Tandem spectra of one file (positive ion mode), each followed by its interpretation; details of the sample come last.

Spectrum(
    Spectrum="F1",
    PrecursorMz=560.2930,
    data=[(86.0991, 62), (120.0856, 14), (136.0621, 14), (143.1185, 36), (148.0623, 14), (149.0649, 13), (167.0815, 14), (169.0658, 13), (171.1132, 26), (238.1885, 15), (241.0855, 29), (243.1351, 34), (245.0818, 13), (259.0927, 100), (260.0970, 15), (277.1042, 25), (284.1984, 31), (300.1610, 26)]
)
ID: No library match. Formula: undetermined. Low-mass fragments fit 143.1185 C7H15N2O+. tR 3.2 min.

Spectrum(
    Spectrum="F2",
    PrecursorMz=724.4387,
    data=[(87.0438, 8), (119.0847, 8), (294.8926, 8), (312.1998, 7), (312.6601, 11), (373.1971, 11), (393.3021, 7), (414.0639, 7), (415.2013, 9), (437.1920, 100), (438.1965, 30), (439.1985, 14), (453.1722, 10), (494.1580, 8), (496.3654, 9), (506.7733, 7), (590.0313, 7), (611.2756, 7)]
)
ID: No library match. Candidate ion formulas, none certain: C35H67NO12P+ (67% of fragment height). Low-mass fragments fit 87.0438 C4H7O2+. tR 6.2 min.

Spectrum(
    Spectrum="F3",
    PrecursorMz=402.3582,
    data=[(77.0362, 5), (85.1005, 7, "C6H13+"), (95.0848, 5, "C7H11+"), (99.0306, 7), (112.9006, 6), (165.0938, 6), (172.1295, 5), (173.0958, 6), (181.0170, 5), (189.0634, 6), (201.0748, 6), (282.8930, 6), (283.2640, 100, "C18H35O2+"), (284.2673, 22), (285.2713, 7), (286.2764, 6), (288.2709, 5), (327.2047, 7)]
)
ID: Best ion formula, uncertain: C23H48NO4+. tR 7.3 min.

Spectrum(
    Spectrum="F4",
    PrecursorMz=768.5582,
    data=[(86.1026, 14), (184.0738, 85), (191.1081, 14), (195.0012, 15), (258.1315, 14, "C12H20NO5+"), (277.2019, 14, "C14H29O5+"), (330.2781, 14, "C22H36NO+"), (331.2265, 14, "C21H31O3+"), (341.3100, 18), (361.2806, 21), (461.2543, 15, "C22H40NO7P+•"), (565.5563, 17, "C37H73O3+"), (625.5164, 15), (626.5212, 20, "C37H73NO4P+"), (627.5366, 100, "C41H71O4+"), (628.5380, 40), (629.5514, 21, "C41H73O4+"), (722.4654, 17)]
)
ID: Best ion formula, uncertain: C43H79NO8P+. Class: Glycerophospholipids. tR 9.6 min.

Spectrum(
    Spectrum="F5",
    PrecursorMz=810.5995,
    data=[(97.0643, 6, "C6H9O+"), (124.9980, 6), (135.1178, 6, "C10H15+"), (146.9828, 8, "C4H4O4P+"), (184.0746, 100), (185.0764, 14), (186.0777, 11), (389.1859, 7, "C22H30O4P+"), (440.1677, 7), (604.5631, 7, "C39H74NO3+"), (625.5216, 8), (642.5178, 9, "C37H73NO5P+"), (643.5395, 7), (667.5832, 8), (797.2407, 7), (807.5812, 7), (808.5844, 19), (810.5999, 19, "C46H85NO8P+ (precursor)")]
)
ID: Likely formula C46H84NO8P ([M+H]+, ion C46H85NO8P+). Class: Glycerophospholipids. tR 10.6 min.

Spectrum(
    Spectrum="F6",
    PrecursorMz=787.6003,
    data=[(86.0955, 7, "C5H12N+"), (124.9996, 6, "C2H6O4P+"), (169.1745, 6), (184.0744, 100), (185.0733, 7), (186.0818, 13), (226.1235, 6, "C15H16NO+"), (245.0758, 6), (276.0973, 7, "C11H19NO5P+"), (279.1609, 6), (399.3650, 8), (405.2216, 6), (605.5625, 6), (725.4912, 8), (783.4218, 6), (783.5736, 6), (784.6741, 6), (787.6035, 12, "C43H84N2O8P+ (precursor)")]
)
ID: Best ion formula, uncertain: C43H84N2O8P+. tR 11.1 min.

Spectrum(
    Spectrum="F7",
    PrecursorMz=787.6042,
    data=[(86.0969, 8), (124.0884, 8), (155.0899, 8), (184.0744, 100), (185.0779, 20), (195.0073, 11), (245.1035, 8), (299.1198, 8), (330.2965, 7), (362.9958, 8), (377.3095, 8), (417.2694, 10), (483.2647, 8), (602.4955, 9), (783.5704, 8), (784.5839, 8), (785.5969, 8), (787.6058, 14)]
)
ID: Best ion formula, uncertain: C44H85NO8P+. What was isolated is the M+1 isotope of that ion. tR 11.5 min.

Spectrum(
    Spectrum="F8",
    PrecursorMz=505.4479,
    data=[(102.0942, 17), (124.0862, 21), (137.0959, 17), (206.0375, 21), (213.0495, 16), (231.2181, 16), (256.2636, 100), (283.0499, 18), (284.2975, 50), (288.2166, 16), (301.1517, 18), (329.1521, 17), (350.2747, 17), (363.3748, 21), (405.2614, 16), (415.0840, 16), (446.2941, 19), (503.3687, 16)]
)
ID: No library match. Formula: undetermined. tR 12.2 min.

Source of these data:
Source: Pseudomonas aeruginosa
Instrument: maXis
Treatment: bicarbonate
Strain: PACF08
Dataset: Bicarbonate and Pseudomonas 3D
Accession: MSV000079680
